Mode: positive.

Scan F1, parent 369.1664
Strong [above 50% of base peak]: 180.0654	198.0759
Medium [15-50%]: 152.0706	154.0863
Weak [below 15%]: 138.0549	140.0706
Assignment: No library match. Ranked ion formulas (unconfirmed): C17H25N2O7+, score 0.65. Under C17H25N2O7+: assigned ions: 198.0759 C9H12NO4+, 180.0654 C9H10NO3+, 154.0863 C8H12NO2+, 152.0706 C8H10NO2+, 138.0549 C7H8NO2+. It comes off at 3.1 min.

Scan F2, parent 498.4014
Strong [above 50% of base peak]: 453.3431 [C23H49O8+ (loss of C2H7N)]
Medium [15-50%]: 130.1591	435.3332 [C23H47O7+ (loss of C2H9NO)]
Weak [below 15%]: 89.0596	100.1123	209.1656	210.1491 [C12H20NO2+]	226.1915	336.2285
Assignment: Tentative composition C25H56NO8+. This spectrum alone may not be enough to confirm it. Estimated probability 0.66. It comes off at 3.7 min.
Possible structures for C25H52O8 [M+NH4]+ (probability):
  CCCCCCCCCCCOCCOCCOCCOCCOCCOCCOCCO 0.41
  not listed 0.59

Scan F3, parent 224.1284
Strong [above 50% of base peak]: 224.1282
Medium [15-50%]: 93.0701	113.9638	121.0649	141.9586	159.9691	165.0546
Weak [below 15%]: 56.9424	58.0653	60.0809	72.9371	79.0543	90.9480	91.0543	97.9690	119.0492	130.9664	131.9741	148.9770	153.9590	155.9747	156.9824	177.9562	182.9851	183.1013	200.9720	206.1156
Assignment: The ion is C12H18NO3+. This scan alone may not settle the call. It comes off at 3.6 min.

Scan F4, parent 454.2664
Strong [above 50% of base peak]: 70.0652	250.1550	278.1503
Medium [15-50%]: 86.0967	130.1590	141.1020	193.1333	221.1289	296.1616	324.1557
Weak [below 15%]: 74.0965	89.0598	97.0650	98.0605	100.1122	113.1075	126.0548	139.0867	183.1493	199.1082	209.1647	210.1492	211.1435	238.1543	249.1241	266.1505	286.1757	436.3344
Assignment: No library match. Ranked ion formulas (unconfirmed): C21H36N5O6+, score 0.16. Neutral losses: C12H20O10 to 130.1590. Fragments with one fitting formula: 139.0867 C7H11N2O+, 130.1590 C8H20N+, 113.1075 C6H13N2+, 100.1122 C6H14N+, 98.0605 C5H8NO+, 97.0650 C6H9O+, 89.0598 C4H9O2+, 86.0967 C5H12N+, 74.0965 C4H12N+, 70.0652 C4H8N+. Commonly read as 86.0967 (leucine or isoleucine immonium), 70.0652 (proline immonium), though other structures fit. It comes off at 4.0 min.

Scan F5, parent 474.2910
Strong [above 50% of base peak]: 89.0599 [C4H9O2+]	127.0754 [C7H11O2+]	130.1591	133.0859 [C6H13O3+]
Medium [15-50%]: 73.0285 [C3H5O2+]	87.0443 [C4H7O2+]	103.0393 [C4H7O3+]	157.0860 [C8H13O3+]	201.1119 [C10H17O4+]	439.2535 [C20H39O10+ (loss of H2O + NH3)]	457.2657 [C20H41O11+ (loss of NH3)]
Weak [below 15%]: 69.0698 [C5H9+]	74.0965	85.0648 [C5H9O+]	99.0808 [C6H11O+]	113.0601 [C6H9O2+]	129.0914 [C7H13O2+]	131.0703 [C6H11O3+]	175.0966 [C8H15O4+]	177.1119 [C8H17O4+]	195.1227 [C8H19O5+]	239.1493 [C10H23O6+]	245.1381 [C12H21O5+]	263.1486	307.1760	351.2011	395.2283 [C18H35O9+ (loss of C2H9NO2)]	421.2439 [C20H37O9+ (loss of 2 H2O + NH3)]
Assignment: Tentative composition C20H44NO11+. This scan alone may not settle the call. Estimated probability 0.85. It comes off at 3.7 min.

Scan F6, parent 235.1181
Strong [above 50% of base peak]: 173.0808 [C8H13O4+ (loss of C2H6O2)]	217.1072 [C10H17O5+ (loss of H2O)]
Medium [15-50%]: 101.0601 [C5H9O2+]	111.0443 [C6H7O2+]	129.0547 [C6H9O3+]	155.0703 [C8H11O3+ (loss of C2H8O3)]
Weak [below 15%]: 55.0544 [C4H7+]	55.9346	83.0493 [C5H7O+]	89.0598 [C4H9O2+]	97.0652	107.0705 [C4H11O3+]	115.0755	147.0652 [C6H11O4+ (loss of C4H8O2)]	199.0958 [C10H15O4+ (loss of 2 H2O)]	218.1107
Assignment: [M+H]+ of C10H18O6; best candidate, uncertain: 6-[2-(2-hydroxyethoxy)ethoxy]-6-oxohexanoic acid, O=C(O)CCCCC(=O)OCCOCCO. Likely class: Hydroxy acids and derivatives. Estimated probability 0.53. It comes off at 3.2 min.
Possible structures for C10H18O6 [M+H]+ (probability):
  6-[2-(2-hydroxyethoxy)ethoxy]-6-oxohexanoic acid, O=C(O)CCCCC(=O)OCCOCCO 0.53
  bis(2-hydroxyethyl) hexanedioate, O=C(CCCCC(=O)OCCO)OCCO 0.18
  not listed 0.29

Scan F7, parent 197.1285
Strong [above 50% of base peak]: 197.1287 [precursor]
Weak [below 15%]: 57.0701 [C4H9+]	81.0700 [C6H9+]	85.0649 [C5H9O+]	93.0702 [C7H9+]	95.0495 [C6H7O+]	95.0858 [C7H11+]	96.0446 [C5H6NO+]	97.0651 [C6H9O+]	107.0858 [C8H11+ (loss of C2H6N2O2)]	109.0652 [C7H9O+ (loss of C3H8N2O)]	109.1015 [C8H13+ (loss of C2H4N2O2)]	113.0711 [C5H9N2O+ (loss of C5H8O)]	113.9640	119.0857 [C9H11+ (loss of CH6N2O2)]	121.0647 [C8H9O+ (loss of C2H8N2O)]	123.0806 [C8H11O+ (loss of C2H6N2O)]	124.0759 [C7H10NO+ (loss of C3H7NO)]	133.1012	137.0598 [C8H9O2+ (loss of C2H8N2)]	137.0960 [C9H13O+ (loss of CH4N2O)]	138.0787 [C7H10N2O+•]	139.0752 [C8H11O2+ (loss of C2H6N2)]	151.0755 [C9H11O2+ (loss of CH6N2)]	151.1118	161.0961	179.1061	180.1255 [C10H16N2O+•]
Assignment: Tentative composition C10H17N2O2+. This spectrum alone may not be enough to confirm it. Estimated probability 0.67. It comes off at 3.3 min.

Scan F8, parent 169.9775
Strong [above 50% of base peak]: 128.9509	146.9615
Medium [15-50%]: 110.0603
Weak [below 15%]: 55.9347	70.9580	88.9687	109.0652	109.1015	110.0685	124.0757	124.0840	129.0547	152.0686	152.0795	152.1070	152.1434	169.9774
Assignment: Likely iron adduct ion: FeC4H6N2O2+. Estimated probability 0.73. It comes off at 3.0 min.

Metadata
Organism listed for the study: Cyanobacteria
MS platform: Q Exactive
Study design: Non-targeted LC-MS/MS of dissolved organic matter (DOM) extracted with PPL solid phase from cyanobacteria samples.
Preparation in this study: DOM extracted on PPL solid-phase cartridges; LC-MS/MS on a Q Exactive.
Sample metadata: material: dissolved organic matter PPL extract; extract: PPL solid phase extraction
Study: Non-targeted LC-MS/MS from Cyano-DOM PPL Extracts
